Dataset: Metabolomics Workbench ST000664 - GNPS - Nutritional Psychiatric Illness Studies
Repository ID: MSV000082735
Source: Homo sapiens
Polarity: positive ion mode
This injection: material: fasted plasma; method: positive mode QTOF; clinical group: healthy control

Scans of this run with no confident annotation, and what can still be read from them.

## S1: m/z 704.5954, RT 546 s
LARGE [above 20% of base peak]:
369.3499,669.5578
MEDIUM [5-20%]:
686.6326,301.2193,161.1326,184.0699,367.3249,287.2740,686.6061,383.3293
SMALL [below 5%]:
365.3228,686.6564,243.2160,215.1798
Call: Mass differences fit H2O + NH3 to 669.5578. Fragments with one fitting formula: 161.1326 C12H17+.

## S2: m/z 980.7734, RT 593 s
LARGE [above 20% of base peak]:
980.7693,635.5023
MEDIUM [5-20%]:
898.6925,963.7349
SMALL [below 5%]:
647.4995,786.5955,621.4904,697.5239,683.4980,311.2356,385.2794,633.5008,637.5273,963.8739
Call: Tentative composition C64H102NO6+. Confidence 0.77.
Peak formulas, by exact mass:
980.7693 C64H102NO6+ precursor
898.6925 C58H92NO6+
697.5239 C47H69O4+
635.5023 C42H67O4+
633.5008 C46H65O+
621.4904 C41H65O4+

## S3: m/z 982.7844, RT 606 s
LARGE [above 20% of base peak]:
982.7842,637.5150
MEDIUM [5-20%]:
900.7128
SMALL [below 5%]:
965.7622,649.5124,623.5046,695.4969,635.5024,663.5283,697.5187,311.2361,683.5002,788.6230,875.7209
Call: Composition C64H104NO6+; not identified further.

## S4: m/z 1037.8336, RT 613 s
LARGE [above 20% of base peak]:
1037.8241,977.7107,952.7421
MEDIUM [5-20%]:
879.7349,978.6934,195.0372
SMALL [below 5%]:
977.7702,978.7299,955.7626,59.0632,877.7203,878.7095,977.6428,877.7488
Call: Tentative composition C67H109N2O6+. This ion alone may not settle the call.

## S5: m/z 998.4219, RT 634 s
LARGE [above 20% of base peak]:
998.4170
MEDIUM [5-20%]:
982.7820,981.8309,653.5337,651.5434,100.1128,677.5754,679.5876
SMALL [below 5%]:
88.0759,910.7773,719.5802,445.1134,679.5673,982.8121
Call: Fragments with one fitting formula: 100.1128 C6H14N+, 88.0759 C4H10NO+.

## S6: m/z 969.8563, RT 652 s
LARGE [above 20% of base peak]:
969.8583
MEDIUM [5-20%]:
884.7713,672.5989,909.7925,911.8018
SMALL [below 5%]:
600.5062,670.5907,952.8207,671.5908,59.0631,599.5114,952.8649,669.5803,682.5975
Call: Tentative composition C61H113N2O6+. This ion alone may not settle the call. Confidence 0.70.
Peak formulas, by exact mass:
969.8583 C61H113N2O6+ precursor
909.7925 C59H105O6+
884.7713 C56H102NO6+
682.5975 C41H80NO6+
671.5908 C39H79N2O6+

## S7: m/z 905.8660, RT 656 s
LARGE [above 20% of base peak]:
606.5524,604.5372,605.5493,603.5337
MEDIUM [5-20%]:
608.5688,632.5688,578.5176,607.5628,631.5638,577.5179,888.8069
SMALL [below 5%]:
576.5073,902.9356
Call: Tentative composition C57H113N2O5+. This ion alone may not settle the call.

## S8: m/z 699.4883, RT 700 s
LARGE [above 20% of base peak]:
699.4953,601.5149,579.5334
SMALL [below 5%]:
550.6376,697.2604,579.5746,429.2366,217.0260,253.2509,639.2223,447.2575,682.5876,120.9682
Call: Ion C37H73NaO8P+, likely [M+Na]+ of C37H73O8P; structure open. Confidence 0.78.
Peak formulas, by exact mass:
699.4953 C37H73NaO8P+ precursor
601.5149 C37H70NaO4+
579.5334 C35H72NaO4+
429.2366 C20H39NaO6P+
